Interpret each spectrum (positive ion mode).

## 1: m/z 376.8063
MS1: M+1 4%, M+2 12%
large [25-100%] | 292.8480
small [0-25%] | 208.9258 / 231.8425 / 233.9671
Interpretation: Likely inorganic or metal-containing ion. Eluted at 11.6 min. Collision energy 35.

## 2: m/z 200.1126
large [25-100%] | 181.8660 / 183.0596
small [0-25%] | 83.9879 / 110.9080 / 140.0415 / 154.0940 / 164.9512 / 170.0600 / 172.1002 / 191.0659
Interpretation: Ion formula probably C6H18NO6+. Another ion of the same compound would help confirm this. Much of the strong signal is not assigned to this ion. The spectrum may be mixed. Eluted at 15.0 min. Collision energy 35.

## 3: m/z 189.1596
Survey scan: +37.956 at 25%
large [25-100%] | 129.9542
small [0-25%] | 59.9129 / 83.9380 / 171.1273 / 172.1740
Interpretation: Ion formula probably C9H21N2O2+. Much of the strong signal is not assigned to this ion. Eluted at 11.6 min. Collision energy 35.

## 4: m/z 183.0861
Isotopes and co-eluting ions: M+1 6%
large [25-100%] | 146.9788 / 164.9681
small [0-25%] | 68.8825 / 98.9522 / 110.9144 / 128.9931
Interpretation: Likely inorganic or metal-containing ion. This scan alone may not settle the call. Eluted at 12.9 min. Collision energy 35.

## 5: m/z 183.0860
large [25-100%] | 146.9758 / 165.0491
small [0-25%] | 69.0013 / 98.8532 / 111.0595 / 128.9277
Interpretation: Ion formula probably C6H15O6+. This scan alone may not settle the call. Much of the strong signal is not assigned to this ion. The spectrum may be mixed. Eluted at 13.4 min. Collision energy 35.

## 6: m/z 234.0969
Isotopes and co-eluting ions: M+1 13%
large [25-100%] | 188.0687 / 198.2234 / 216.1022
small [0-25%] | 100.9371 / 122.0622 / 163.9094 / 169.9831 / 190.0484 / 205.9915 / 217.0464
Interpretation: Ion formula probably C9H16NO6+. Another ion of the same compound would help confirm this. Much of the strong signal is not assigned to this ion. Eluted at 13.5 min. Collision energy 35.

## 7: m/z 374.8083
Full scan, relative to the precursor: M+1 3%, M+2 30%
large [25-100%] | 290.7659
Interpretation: Likely inorganic or metal-containing ion. This scan alone may not settle the call. Eluted at 11.5 min. Collision energy 35.

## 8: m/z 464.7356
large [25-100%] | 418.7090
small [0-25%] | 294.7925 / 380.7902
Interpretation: Likely inorganic or metal-containing ion. This scan alone may not settle the call. Eluted at 11.4 min. Collision energy 35.

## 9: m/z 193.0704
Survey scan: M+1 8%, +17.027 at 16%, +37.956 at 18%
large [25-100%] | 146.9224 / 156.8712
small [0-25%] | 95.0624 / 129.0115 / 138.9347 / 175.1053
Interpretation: Ion formula probably C7H13O6+. This scan alone may not settle the call. Much of the strong signal is not assigned to this ion. Eluted at 13.5 min. Collision energy 35.

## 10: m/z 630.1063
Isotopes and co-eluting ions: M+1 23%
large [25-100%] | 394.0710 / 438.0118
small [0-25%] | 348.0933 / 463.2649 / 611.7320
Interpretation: Ranked ion formulas (unconfirmed): C26H25NNaO16+ 0.41. Eluted at 13.6 min. Collision energy 35.

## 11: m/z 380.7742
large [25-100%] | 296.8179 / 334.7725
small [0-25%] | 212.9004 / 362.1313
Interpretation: Likely inorganic or metal-containing ion. Eluted at 11.3 min. Collision energy 35.

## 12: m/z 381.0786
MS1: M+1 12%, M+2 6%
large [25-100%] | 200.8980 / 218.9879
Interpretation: Likely inorganic or metal-containing ion. Eluted at 13.3 min. Collision energy 35.

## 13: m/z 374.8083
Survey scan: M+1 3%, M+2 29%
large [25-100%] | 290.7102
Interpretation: Likely inorganic or metal-containing ion. This scan alone may not settle the call. Eluted at 11.5 min. Collision energy 35.

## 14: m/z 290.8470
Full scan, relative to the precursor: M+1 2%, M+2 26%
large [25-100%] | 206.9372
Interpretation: Likely inorganic or metal-containing ion. This scan alone may not settle the call. Eluted at 11.5 min. Collision energy 35.

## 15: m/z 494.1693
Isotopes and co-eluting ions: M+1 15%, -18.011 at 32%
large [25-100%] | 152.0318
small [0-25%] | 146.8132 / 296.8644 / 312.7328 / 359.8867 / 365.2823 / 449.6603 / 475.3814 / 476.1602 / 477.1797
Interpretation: Mass differences fit H2O to 476.1602. Ranked ion formulas (unconfirmed): C20H32NO11S+ 0.20. Eluted at 14.8 min. Collision energy 35.

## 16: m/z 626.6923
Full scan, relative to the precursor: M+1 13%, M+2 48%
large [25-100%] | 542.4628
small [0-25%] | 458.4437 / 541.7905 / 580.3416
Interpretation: Likely inorganic or metal-containing ion. This scan alone may not settle the call. Eluted at 11.5 min. Collision energy 35.

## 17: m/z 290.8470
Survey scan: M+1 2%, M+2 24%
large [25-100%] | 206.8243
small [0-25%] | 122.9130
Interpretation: Likely inorganic or metal-containing ion. This scan alone may not settle the call. Eluted at 11.5 min. Collision energy 35.

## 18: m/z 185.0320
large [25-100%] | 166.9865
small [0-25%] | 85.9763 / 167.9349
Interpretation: Likely inorganic or metal-containing ion. The spectrum may be mixed. Eluted at 11.7 min. Collision energy 35.

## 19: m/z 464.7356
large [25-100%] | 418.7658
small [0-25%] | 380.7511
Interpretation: Likely inorganic or metal-containing ion. This scan alone may not settle the call. Eluted at 11.4 min. Collision energy 35.

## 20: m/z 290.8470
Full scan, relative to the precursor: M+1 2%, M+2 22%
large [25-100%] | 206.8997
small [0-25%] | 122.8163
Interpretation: Likely inorganic or metal-containing ion. This scan alone may not settle the call. Eluted at 11.4 min. Collision energy 35.

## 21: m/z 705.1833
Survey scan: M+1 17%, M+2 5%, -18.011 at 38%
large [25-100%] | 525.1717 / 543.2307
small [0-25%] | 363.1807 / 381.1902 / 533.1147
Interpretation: Ranked ion formulas (unconfirmed): C28H37N2O17S+ 0.14; C24H42KO21+ 0.09. Eluted at 13.2 min. Collision energy 35.

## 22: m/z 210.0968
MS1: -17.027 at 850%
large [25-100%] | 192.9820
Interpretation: Ion formula probably C7H16NO6+. Another ion of the same compound would help confirm this. Much of the strong signal is not assigned to this ion. Eluted at 13.6 min. Collision energy 35.

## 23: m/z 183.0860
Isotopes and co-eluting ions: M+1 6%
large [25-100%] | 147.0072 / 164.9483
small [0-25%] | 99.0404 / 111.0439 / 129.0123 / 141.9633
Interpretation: Ion formula probably C6H15O6+. Much of the strong signal is not assigned to this ion. Eluted at 14.7 min. Collision energy 35.

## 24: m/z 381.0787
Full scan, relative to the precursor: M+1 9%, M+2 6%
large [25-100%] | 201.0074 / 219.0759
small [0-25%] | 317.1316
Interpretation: Likely inorganic or metal-containing ion. This scan alone may not settle the call. Eluted at 13.3 min. Collision energy 35.

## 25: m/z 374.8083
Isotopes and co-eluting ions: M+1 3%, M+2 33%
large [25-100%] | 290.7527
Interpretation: Likely inorganic or metal-containing ion. This scan alone may not settle the call. Eluted at 11.4 min. Collision energy 35.

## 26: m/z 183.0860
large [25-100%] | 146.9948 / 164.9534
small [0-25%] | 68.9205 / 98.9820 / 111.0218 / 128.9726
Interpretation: Ion formula probably C6H15O6+. Much of the strong signal is not assigned to this ion. The spectrum may be mixed. Eluted at 12.5 min. Collision energy 35.

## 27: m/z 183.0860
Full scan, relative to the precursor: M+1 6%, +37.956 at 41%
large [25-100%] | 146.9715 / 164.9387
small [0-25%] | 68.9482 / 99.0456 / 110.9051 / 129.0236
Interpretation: Ion formula probably C6H15O6+. Much of the strong signal is not assigned to this ion. Eluted at 12.2 min. Collision energy 35.

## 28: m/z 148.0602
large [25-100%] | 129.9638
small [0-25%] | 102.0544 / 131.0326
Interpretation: C5H10NO4+; most likely C5H9NO4 as [M+H]+. No structure assigned. Much of the strong signal is not assigned to this ion. Eluted at 12.0 min. Collision energy 35.

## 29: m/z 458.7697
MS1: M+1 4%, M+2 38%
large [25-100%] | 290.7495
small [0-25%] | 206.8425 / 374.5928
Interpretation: Likely inorganic or metal-containing ion. This scan alone may not settle the call. Eluted at 11.4 min. Collision energy 35.

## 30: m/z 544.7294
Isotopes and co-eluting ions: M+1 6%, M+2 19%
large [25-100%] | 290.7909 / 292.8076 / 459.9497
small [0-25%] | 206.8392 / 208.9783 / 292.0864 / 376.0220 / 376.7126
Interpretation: Likely inorganic or metal-containing ion. Eluted at 11.5 min. Collision energy 35.

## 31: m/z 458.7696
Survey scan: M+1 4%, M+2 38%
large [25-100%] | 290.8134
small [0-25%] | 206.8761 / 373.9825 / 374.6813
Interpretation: Likely inorganic or metal-containing ion. Eluted at 11.5 min. Collision energy 35.

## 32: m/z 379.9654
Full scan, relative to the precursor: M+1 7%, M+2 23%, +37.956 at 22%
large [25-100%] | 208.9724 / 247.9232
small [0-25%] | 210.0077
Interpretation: Likely inorganic or metal-containing ion. Eluted at 11.6 min. Collision energy 35.

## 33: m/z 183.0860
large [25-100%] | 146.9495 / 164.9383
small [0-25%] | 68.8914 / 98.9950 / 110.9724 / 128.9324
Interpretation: Ion formula probably C6H15O6+. Much of the strong signal is not assigned to this ion. The spectrum may be mixed. Eluted at 14.2 min. Collision energy 35.

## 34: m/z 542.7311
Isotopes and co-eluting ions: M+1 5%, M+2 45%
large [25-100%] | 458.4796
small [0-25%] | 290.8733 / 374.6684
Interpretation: Likely inorganic or metal-containing ion. This scan alone may not settle the call. Eluted at 11.5 min. Collision energy 35.

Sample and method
Listed for the study as a whole: Petroselinum crispum, blank sample
MS platform: LTQ-FT (Thermo Fisher Scientific)
Sample: tissue: shoot; organism: Petroselinum crispum; treatment: greenhouse grown, 34S labeled; cultivar: Paramount
Study: LC-MS analysis of parsley
